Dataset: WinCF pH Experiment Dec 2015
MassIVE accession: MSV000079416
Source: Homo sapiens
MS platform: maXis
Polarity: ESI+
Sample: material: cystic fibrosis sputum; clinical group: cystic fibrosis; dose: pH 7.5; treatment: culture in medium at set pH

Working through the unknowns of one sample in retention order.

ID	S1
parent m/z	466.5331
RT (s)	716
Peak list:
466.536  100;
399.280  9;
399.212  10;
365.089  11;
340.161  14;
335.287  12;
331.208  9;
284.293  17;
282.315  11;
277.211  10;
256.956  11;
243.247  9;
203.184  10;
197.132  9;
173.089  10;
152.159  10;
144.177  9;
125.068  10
Ion formula probably C32H68N+. A better scan would help confirm this.

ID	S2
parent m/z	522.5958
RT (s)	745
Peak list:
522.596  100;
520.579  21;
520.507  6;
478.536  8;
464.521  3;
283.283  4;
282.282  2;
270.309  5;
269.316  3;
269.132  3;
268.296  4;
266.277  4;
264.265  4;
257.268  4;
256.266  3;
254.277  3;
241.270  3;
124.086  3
Ion formula probably C36H76N+.

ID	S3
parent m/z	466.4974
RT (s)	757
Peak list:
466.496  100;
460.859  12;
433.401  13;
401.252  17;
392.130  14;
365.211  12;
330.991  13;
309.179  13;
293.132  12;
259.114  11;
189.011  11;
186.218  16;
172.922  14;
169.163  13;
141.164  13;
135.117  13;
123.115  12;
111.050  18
Ion formula probably C31H64NO+. A better scan would help confirm this. Some main peaks are unassigned, so the spectrum may be mixed.

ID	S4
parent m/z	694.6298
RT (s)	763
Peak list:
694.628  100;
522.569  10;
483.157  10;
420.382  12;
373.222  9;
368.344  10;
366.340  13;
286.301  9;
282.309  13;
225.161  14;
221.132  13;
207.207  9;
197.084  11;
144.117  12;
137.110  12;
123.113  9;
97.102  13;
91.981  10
Ion formula probably C43H84NO5+.

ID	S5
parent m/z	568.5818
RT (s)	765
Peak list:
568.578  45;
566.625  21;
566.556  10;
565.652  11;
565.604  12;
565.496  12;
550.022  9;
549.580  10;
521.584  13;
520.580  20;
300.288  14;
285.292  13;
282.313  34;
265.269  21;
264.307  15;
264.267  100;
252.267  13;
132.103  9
Losses from the precursor: CH4S to 520.580. Formula candidates: C40H74N+ (30% of fragment height). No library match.

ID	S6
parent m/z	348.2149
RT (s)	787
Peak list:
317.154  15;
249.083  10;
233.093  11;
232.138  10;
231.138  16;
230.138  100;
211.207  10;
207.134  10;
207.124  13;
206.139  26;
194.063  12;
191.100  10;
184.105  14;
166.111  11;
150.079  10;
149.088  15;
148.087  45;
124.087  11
Ion formula probably C20H30NO4+. Confidence 0.60.
Fragment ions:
  230.138 C11H20NO4+
  207.124 C12H17NO2+•
  206.139 C9H20NO4+
  148.087 C10H12O+•
